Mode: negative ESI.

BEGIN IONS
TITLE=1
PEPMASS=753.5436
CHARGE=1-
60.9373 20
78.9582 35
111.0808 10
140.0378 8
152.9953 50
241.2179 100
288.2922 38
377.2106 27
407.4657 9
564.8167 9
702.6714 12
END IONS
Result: Ranked ion formulas (unconfirmed): C45H73N2O7- 0.33. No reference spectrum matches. RT 737 s.

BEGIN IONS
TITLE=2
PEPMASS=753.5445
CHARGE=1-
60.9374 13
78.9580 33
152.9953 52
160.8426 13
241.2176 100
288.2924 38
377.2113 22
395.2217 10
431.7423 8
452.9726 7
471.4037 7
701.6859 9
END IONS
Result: Ranked ion formulas (unconfirmed): C45H73N2O7- 0.18. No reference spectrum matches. RT 714 s.

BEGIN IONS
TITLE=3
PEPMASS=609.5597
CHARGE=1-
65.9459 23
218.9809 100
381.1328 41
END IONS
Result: The ion is C37H73N2O4-. This ion alone may not settle the call. RT 709 s.

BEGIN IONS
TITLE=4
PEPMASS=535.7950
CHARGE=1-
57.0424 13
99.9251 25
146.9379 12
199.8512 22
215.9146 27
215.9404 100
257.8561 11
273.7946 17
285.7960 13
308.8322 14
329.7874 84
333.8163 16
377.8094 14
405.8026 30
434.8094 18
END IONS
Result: Reads as inorganic or metal-containing ion. RT 776 s.

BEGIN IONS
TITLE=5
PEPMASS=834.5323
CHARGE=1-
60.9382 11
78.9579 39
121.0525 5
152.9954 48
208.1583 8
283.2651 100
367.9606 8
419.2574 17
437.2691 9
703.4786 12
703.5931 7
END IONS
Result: C46H77NO10P-; most likely C46H78NO10P as [M-H]-. No structure assigned. Likely class: Glycerophospholipids. This scan alone may not settle the call. RT 746 s.
Assigned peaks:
- m/z 283.2651 C18H35O2-
- m/z 419.2574 C21H40O6P-
- m/z 437.2691 C21H42O7P-
- m/z 703.4786 C44H66NO4P-•

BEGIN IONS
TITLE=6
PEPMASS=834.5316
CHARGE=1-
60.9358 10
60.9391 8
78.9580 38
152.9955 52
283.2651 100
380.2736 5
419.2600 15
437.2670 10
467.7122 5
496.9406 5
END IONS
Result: C46H77NO10P-; most likely C46H78NO10P as [M-H]-. No structure assigned. This scan alone may not settle the call. RT 735 s.
Assigned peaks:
- m/z 283.2651 C18H35O2-

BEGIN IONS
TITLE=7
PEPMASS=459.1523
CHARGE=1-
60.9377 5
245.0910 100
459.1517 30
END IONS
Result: Ranked ion formulas (unconfirmed): C21H23N4O8- 0.19. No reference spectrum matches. RT 761 s.

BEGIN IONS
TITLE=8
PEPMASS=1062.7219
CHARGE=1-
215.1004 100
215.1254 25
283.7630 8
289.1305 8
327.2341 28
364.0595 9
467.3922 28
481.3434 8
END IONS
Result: Likely the lipid PC 54:12 (C62H100NO8P, [M+HCOO]-). This scan alone may not settle the call. RT 702 s.
Assigned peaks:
- m/z 289.1305 C13H21O7-
- m/z 327.2341 C22H31O2-
- m/z 364.0595 C16H15NO7P-
- m/z 467.3922 C32H51O2-

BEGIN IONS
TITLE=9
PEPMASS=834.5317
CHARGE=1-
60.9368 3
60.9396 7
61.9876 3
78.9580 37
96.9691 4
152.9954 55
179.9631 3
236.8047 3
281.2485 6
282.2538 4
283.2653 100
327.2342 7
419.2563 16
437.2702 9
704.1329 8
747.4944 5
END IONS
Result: The ion is C46H77NO10P-. This scan alone may not settle the call. RT 702 s.

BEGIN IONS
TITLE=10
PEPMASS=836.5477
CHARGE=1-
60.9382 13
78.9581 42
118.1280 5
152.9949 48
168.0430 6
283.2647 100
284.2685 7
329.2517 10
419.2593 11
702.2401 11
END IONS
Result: The ion is C46H79NO10P-. This scan alone may not settle the call. RT 746 s.

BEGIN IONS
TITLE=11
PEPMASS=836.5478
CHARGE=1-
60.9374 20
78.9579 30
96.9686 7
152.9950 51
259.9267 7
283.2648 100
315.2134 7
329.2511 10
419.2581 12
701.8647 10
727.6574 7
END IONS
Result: Best ion formula, uncertain: C46H79NO10P-. This scan alone may not settle the call. RT 758 s.
Assigned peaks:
- m/z 283.2648 C18H35O2-
- m/z 315.2134 C24H27-
- m/z 329.2511 C22H33O2-
- m/z 419.2581 C21H40O6P-

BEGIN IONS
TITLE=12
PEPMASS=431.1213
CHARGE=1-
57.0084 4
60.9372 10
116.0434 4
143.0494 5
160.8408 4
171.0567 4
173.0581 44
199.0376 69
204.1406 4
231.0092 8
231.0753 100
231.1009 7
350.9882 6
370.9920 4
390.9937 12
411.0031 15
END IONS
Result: Ranked ion formulas (unconfirmed): C19H19N4O8- 0.59. Top candidate: [M-H]- of C19H20N4O8. Assuming C19H19N4O8-: main product ions: 231.0753 C7H11N4O5-, 199.0376 C7H7N2O5-, 173.0581 C6H9N2O4-, 171.0567 C10H7N2O-. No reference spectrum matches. RT 716 s.

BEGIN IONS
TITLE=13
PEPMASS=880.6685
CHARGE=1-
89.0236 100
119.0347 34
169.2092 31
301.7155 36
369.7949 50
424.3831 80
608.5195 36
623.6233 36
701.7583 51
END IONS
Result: Best ion formula, uncertain: C48H95ClNO10-. This ion alone may not settle the call. RT 741 s.

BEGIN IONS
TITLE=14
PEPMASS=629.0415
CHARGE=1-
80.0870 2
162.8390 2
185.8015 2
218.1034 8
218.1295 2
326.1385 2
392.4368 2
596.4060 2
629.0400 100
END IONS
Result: No formula scored well. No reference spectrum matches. RT 770 s.

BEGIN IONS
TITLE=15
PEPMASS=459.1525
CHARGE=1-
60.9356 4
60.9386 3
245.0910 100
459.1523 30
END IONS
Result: Ranked ion formulas (unconfirmed): C21H23N4O8- 0.13. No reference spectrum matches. RT 725 s.

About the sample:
Source: Danio rerio
Instrument: Thermo Q Exactive HF-X Orbitrap
Preparation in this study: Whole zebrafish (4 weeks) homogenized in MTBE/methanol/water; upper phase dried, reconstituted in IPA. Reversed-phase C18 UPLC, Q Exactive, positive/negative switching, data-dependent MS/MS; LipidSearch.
Time: 4 weeks
Genotype: tango2 mutant
Method: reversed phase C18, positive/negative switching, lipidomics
Material: muscle
Sample: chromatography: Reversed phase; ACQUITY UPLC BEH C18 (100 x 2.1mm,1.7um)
Dataset: Lipidomics of Tango2 Deficient and Wildtype Zebrafish Muscle Tissue
Accession: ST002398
